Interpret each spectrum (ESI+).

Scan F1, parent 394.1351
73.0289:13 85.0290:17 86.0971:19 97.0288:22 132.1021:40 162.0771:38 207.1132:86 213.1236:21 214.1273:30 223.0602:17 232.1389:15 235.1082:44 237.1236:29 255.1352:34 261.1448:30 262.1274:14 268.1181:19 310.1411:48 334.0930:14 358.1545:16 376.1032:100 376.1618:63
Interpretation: Low-mass fragments fit 162.0771 C6H12NO4+, 132.1021 C6H14NO2+, 97.0288 C5H5O2+, 86.0971 C5H12N+, 85.0290 C4H5O2+, 73.0289 C3H5O2+. Possible markers: 86.0971 (leucine or isoleucine immonium). No formula scored well. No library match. Elutes at 4.0 min.

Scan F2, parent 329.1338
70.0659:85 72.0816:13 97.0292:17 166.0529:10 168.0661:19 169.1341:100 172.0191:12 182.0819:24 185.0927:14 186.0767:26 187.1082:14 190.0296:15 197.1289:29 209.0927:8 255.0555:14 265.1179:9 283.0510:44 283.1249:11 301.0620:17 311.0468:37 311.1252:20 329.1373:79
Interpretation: Neutral losses: H2O to 311.1252. Low-mass fragments fit 169.1341 C9H17N2O+, 168.0661 C8H10NO3+, 97.0292 C5H5O2+, 72.0816 C4H10N+, 70.0659 C4H8N+. Possible markers: 70.0659 (proline immonium). No formula scored well. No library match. Elutes at 4.1 min.

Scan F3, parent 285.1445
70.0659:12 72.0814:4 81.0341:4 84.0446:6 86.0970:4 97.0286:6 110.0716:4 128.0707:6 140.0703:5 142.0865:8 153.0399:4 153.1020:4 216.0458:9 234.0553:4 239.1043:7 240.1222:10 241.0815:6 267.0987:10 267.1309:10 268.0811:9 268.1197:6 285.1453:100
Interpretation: Neutral losses: NH3 to 268.1197, C2H6O to 239.1043, C5H8O4 to 153.1020. Low-mass fragments fit 142.0865 C7H12NO2+, 110.0716 C5H8N3+, 97.0286 C5H5O2+, 86.0970 C5H12N+, 84.0446 C4H6NO+, 81.0341 C5H5O+, 72.0814 C4H10N+, 70.0659 C4H8N+. Possible markers: 110.0716 (histidine immonium), 86.0970 (leucine or isoleucine immonium), 84.0446 (glutamate or glutamine fragment). No formula scored well. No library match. Elutes at 4.1 min.

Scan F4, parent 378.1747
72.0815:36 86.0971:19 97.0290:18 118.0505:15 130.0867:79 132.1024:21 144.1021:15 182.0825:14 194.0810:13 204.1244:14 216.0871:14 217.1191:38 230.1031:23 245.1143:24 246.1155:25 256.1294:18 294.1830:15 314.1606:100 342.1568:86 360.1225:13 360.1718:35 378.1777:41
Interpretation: Tentative composition C16H28NO9+. Confidence 0.72. Elutes at 4.0 min.
Peak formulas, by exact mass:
72.0815 C4H10N+
86.0971 C5H12N+
97.0290 C5H5O2+
118.0505 C4H8NO3+
130.0867 C6H12NO2+
132.1024 C6H14NO2+
144.1021 C7H14NO2+
182.0825 C9H12NO3+
204.1244 C9H18NO4+
216.0871 C9H14NO5+
230.1031 C10H16NO5+
314.1606 C15H24NO6+
342.1568 C16H24NO7+
378.1777 C16H28NO9+ (precursor)

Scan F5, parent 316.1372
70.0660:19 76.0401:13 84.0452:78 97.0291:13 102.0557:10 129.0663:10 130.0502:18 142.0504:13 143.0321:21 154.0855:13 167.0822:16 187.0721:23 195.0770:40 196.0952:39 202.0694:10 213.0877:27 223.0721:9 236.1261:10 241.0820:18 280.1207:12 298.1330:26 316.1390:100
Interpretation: Neutral losses: C6H10O5 to 154.0855. Low-mass fragments fit 167.0822 C8H11N2O2+, 130.0502 C5H8NO3+, 129.0663 C5H9N2O2+, 102.0557 C4H8NO2+, 97.0291 C5H5O2+, 84.0452 C4H6NO+, 76.0401 C2H6NO2+, 70.0660 C4H8N+. Possible markers: 84.0452 (glutamate or glutamine fragment), 70.0660 (proline immonium). No formula scored well. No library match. Elutes at 4.1 min.

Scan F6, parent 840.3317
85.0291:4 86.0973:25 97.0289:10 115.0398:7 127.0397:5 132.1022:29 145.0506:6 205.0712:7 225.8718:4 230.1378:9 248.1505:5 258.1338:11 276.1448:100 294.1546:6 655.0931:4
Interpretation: Low-mass fragments fit 145.0506 C6H9O4+, 132.1022 C6H14NO2+, 127.0397 C6H7O3+, 115.0398 C5H7O3+, 97.0289 C5H5O2+, 86.0973 C5H12N+. Possible markers: 86.0973 (leucine or isoleucine immonium). No formula scored well. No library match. Elutes at 4.0 min.

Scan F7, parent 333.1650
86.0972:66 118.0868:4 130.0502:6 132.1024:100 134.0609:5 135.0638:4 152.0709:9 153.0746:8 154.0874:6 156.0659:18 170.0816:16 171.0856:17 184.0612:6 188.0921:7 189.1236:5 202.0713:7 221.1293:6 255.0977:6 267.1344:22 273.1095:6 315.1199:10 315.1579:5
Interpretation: Tentative composition C14H25N2O7+. Confidence 0.82. Elutes at 4.1 min.
Peak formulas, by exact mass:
86.0972 C5H12N+
118.0868 C5H12NO2+
130.0502 C5H8NO3+
132.1024 C6H14NO2+
134.0609 C8H8NO+
152.0709 C8H10NO2+
154.0874 C8H12NO2+
156.0659 C7H10NO3+
170.0816 C8H12NO3+
184.0612 C8H10NO4+
188.0921 C8H14NO4+
189.1236 C8H17N2O3+
202.0713 C8H12NO5+
221.1293 C12H17N2O2+
267.1344 C13H19N2O4+
273.1095 C11H17N2O6+

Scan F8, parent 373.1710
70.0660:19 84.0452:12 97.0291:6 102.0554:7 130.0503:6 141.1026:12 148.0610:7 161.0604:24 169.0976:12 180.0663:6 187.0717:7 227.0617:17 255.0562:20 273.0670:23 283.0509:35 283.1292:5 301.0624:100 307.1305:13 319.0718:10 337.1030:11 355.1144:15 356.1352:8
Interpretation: Low-mass fragments fit 169.0976 C8H13N2O2+, 148.0610 C5H10NO4+, 141.1026 C7H13N2O+, 130.0503 C5H8NO3+, 102.0554 C4H8NO2+, 97.0291 C5H5O2+, 84.0452 C4H6NO+, 70.0660 C4H8N+. Possible markers: 70.0660 (proline immonium). No formula scored well. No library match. Elutes at 4.1 min.

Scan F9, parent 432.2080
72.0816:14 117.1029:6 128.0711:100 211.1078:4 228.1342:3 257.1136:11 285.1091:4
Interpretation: Low-mass fragments fit 128.0711 C6H10NO2+, 117.1029 C5H13N2O+, 72.0816 C4H10N+. Tentative formulas, best first: C17H30N5O8+, score 0.08. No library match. Elutes at 4.1 min.

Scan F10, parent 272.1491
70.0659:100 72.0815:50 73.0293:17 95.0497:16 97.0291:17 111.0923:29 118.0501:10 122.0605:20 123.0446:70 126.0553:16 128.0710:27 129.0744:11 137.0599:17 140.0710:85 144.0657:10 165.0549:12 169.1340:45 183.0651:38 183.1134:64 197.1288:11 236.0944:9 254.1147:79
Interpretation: Tentative composition C13H22NO5+. Confidence 0.72. Elutes at 4.0 min.
Peak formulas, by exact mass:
70.0659 C4H8N+
72.0815 C4H10N+
73.0293 C3H5O2+
95.0497 C6H7O+
97.0291 C5H5O2+
118.0501 C4H8NO3+
122.0605 C7H8NO+
123.0446 C7H7O2+
126.0553 C6H8NO2+
128.0710 C6H10NO2+
137.0599 C8H9O2+
140.0710 C7H10NO2+
144.0657 C6H10NO3+
183.0651 C9H11O4+

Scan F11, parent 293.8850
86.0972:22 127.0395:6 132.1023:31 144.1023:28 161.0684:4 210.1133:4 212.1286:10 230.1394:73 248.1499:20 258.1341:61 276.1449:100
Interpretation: Low-mass fragments fit 86.0972 C5H12N+. Possible markers: 86.0972 (leucine or isoleucine immonium). No formula scored well. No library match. Elutes at 4.1 min.

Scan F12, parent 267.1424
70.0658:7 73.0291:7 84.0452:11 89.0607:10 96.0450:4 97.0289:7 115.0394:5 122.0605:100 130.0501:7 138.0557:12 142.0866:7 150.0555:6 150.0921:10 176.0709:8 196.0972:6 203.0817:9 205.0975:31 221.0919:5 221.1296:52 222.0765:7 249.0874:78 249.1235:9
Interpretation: Low-mass fragments fit 142.0866 C7H12NO2+, 130.0501 C5H8NO3+, 97.0289 C5H5O2+, 89.0607 C4H9O2+, 84.0452 C4H6NO+, 73.0291 C3H5O2+, 70.0658 C4H8N+. No formula scored well. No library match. Elutes at 4.1 min.

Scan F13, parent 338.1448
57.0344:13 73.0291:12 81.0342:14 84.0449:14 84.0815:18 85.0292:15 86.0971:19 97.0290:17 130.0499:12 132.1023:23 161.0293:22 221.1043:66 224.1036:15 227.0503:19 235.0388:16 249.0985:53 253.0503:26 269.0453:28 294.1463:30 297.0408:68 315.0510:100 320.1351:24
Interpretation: Neutral losses: H2O to 320.1351. Low-mass fragments fit 132.1023 C6H14NO2+, 130.0499 C5H8NO3+, 97.0290 C5H5O2+, 86.0971 C5H12N+, 85.0292 C4H5O2+, 84.0815 C5H10N+, 84.0449 C4H6NO+, 81.0342 C5H5O+, 73.0291 C3H5O2+. Possible markers: 86.0971 (leucine or isoleucine immonium), 84.0815 (lysine or pipecolate immonium). No formula scored well. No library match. Elutes at 4.1 min.

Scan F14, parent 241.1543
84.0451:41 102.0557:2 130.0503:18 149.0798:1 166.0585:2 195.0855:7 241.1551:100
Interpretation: Low-mass fragments fit 130.0503 C5H8NO3+, 84.0451 C4H6NO+. Possible markers: 84.0451 (glutamate or glutamine fragment). No formula scored well. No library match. Elutes at 4.0 min.

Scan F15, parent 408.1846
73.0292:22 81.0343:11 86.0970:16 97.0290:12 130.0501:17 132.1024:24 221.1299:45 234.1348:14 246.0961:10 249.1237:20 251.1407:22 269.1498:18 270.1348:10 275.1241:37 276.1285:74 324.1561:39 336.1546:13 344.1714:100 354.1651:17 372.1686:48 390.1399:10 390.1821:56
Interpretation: Neutral losses: CH2O2 + H2O to 344.1714. Low-mass fragments fit 132.1024 C6H14NO2+, 130.0501 C5H8NO3+, 97.0290 C5H5O2+, 86.0970 C5H12N+, 81.0343 C5H5O+, 73.0292 C3H5O2+. Possible markers: 86.0970 (leucine or isoleucine immonium). No formula scored well. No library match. Elutes at 4.0 min.

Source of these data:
Source given for the study: cereal vinegar sediment (food)
Instrument: Q Exactive HF-X
Study design: Untargeted LC-MS/MS profiling of the metabolite composition of cereal vinegar sediment, a precipitate from traditional grain vinegar. Runs are replicate extracts of the same sediment in positive mode; the hepatoprotective mouse study is not part of these runs.
Method: positive mode, HSS T3, Q Exactive HF-X
Extract: 80% methanol
Material: cereal vinegar sediment
Title: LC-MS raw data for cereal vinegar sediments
